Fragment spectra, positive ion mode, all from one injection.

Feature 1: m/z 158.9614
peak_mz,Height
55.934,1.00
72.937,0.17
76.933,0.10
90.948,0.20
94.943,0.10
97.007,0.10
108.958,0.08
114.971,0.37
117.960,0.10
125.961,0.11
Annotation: Likely inorganic or metal-containing ion. Confidence 0.80. Collision energy 30.

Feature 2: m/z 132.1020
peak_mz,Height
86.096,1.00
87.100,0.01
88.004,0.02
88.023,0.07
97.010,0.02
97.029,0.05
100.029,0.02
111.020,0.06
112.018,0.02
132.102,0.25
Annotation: Tentatively Leucine, CC(C)CC(N)C(=O)O or a related isomer (C6H13NO2, [M+H]+). Class: Carboxylic acids and derivatives. Confidence 0.63. Collision energy 10.
Assigned peaks: 86.096: C5H12N+ (CH2O2 lost); 132.102: C6H14NO2+ precursor
Structure candidates for C6H13NO2 [M+H]+, most likely first: Leucine, CC(C)CC(N)C(=O)O 63%; Isoleucine, CCC(C)C(N)C(=O)O 6%; none of these 31%

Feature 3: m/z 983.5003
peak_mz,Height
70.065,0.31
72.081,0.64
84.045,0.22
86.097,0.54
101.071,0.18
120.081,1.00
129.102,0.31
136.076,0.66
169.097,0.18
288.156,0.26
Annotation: Tentative composition C55H67N8O9+. Confidence 0.54. Collision energy 30.
Assigned peaks: 70.065: C4H8N+; 72.081: C4H10N+; 84.045: C4H6NO+; 86.097: C5H12N+; 101.071: C4H9N2O+; 120.081: C8H10N+; 129.102: C6H13N2O+; 136.076: C8H10NO+; 169.097: C8H13N2O2+; 288.156: C12H22N3O5+

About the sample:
Species named by the depositors: Homo sapiens
Dataset: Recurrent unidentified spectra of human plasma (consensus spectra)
